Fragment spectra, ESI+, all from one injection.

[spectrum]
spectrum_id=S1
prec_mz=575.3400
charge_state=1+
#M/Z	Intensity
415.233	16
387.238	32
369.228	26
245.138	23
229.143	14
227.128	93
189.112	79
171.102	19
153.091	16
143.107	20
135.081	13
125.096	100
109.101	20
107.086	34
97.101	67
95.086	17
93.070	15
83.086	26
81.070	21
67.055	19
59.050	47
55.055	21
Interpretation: Fragment formulas: 227.128 C12H19O4+, 125.096 C8H13O+. Ion formula probably C29H51O11+. tR 3.6 min.

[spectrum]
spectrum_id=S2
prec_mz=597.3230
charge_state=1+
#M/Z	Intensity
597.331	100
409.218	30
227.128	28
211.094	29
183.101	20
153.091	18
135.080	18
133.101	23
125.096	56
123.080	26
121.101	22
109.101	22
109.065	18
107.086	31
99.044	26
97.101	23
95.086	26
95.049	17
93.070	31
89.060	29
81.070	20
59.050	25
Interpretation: Ion formula probably C29H50NaO11+. tR 3.6 min.

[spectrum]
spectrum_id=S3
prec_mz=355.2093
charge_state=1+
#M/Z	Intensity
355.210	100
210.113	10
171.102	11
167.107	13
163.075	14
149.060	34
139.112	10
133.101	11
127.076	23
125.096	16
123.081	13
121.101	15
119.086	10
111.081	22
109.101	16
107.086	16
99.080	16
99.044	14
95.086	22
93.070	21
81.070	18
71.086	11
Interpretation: Ion formula probably C19H31O6+. Another ion of the same compound would help confirm this. tR 3.6 min.

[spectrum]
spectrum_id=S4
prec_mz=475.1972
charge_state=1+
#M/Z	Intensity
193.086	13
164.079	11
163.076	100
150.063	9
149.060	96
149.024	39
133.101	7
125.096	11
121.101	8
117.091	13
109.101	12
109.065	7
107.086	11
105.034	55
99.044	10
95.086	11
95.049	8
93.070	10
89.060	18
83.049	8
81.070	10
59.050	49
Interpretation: Main product ions: 163.076 C10H11O2+, 149.060 C9H9O2+, 149.024 C8H5O3+, 105.034 C7H5O+, 89.060 C4H9O2+, 59.050 C3H7O+. Tentatively O=C(OCCOCCOCCOCCOCCOC(=O)c1ccccc1)C(=O)c1ccccc1 or a related isomer (C25H30O9, [M+H]+). tR 3.6 min.
Ranked candidates for C25H30O9 [M+H]+: O=C(OCCOCCOCCOCCOCCOC(=O)c1ccccc1)C(=O)c1ccccc1 (16%) | other (84%)

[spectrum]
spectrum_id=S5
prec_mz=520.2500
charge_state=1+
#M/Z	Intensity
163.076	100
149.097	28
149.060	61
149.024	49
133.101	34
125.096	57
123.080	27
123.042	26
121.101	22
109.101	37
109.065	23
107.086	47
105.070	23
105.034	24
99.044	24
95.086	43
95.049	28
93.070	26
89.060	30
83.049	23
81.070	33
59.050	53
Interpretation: Small ions: 107.086 C8H11+, 95.086 C7H11+, 59.050 C3H7O+. tR 3.6 min.

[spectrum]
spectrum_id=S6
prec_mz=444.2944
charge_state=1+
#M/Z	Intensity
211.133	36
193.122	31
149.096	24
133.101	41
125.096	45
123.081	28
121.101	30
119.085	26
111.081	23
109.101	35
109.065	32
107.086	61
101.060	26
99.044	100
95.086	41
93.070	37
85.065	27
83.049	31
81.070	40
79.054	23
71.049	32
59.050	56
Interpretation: Likely formula C23H38O7 ([M+NH4]+, ion C23H42NO7+). This scan alone may not settle the call. tR 3.6 min.

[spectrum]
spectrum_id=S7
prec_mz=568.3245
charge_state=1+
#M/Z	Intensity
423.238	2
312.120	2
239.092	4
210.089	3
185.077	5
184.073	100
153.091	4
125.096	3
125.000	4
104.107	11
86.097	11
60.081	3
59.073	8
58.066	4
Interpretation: Assigned ions: 184.073 C5H15NO4P+, 104.107 C5H14NO+, 86.097 C5H12N+. Tentatively the lipid PC 18:1;O2 (C26H50NO10P, [M+H]+). tR 3.6 min.

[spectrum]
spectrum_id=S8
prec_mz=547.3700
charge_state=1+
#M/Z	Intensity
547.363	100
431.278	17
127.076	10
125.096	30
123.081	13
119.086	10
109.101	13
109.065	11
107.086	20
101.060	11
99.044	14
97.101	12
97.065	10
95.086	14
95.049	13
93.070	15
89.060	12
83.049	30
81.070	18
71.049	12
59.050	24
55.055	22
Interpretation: Small ions: 107.086 C8H11+, 59.050 C3H7O+, 55.055 C4H7+. tR 3.6 min.

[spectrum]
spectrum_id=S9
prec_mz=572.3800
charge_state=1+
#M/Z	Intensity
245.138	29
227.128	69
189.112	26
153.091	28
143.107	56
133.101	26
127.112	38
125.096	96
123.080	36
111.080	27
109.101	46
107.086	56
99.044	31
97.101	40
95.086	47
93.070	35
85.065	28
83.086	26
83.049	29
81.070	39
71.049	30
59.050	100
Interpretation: Likely formula C30H50O9 ([M+NH4]+, ion C30H54NO9+). This scan alone may not settle the call. tR 3.6 min.

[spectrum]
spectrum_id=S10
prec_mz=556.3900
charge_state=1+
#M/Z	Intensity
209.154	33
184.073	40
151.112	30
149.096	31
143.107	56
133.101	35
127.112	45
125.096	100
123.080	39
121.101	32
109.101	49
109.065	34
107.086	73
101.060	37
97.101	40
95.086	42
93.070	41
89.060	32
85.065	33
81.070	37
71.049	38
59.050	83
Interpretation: Small ions: 109.101 C8H13+, 107.086 C8H11+, 59.050 C3H7O+. tR 3.6 min.

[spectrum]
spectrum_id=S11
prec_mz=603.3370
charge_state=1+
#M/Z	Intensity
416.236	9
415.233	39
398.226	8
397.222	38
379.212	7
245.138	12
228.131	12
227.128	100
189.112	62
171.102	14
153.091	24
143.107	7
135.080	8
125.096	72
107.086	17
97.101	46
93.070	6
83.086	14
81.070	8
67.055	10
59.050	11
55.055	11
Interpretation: Ion formula probably C30H51O12+. tR 3.6 min.

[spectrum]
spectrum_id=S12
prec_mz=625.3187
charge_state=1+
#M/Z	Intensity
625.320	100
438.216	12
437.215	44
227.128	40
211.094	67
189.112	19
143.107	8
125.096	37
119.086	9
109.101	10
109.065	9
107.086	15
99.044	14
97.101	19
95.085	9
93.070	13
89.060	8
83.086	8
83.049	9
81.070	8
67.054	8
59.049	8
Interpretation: Fragments: 227.128 C12H19O4+, 211.094 C9H16NaO4+, 125.096 C8H13O+. Ion formula probably C30H50NaO12+. tR 3.6 min.

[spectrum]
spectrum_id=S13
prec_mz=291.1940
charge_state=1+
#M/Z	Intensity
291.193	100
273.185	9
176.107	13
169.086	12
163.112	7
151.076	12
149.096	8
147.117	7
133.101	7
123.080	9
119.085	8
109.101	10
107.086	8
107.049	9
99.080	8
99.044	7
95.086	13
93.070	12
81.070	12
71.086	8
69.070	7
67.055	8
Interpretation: Mass differences fit H2O to 273.185. Ion formula C18H27O3+; adduct and structure open. This scan alone may not settle the call. tR 3.6 min.

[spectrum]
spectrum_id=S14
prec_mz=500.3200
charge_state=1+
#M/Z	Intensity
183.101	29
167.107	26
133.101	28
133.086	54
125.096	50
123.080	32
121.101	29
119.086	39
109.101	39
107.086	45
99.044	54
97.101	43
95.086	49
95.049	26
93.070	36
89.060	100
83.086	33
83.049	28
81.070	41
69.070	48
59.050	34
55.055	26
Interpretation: Likely formula C26H42O8 ([M+NH4]+, ion C26H46NO8+). This scan alone may not settle the call. tR 3.6 min.

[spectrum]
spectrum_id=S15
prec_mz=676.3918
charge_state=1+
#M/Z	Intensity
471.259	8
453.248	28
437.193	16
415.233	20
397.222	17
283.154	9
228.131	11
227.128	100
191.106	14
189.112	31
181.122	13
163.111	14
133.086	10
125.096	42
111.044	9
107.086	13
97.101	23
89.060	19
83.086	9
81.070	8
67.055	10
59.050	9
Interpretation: Small ions: 107.086 C8H11+, 97.101 C7H13+, 89.060 C4H9O2+. Often a marker: 89.060 (polyethylene glycol unit); isomers are possible. Formula candidates: C33H58NO13+ (96% of fragment height). tR 3.6 min.

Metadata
Organism or sample type: Homo sapiens
Acquired on: Q Exactive
Extract: ethanol-water (9:1)
Time: day 3
Material: oral cavity swab
Method: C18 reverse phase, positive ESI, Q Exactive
Tags: SEED, untargeted metabolomics, fecal
Repository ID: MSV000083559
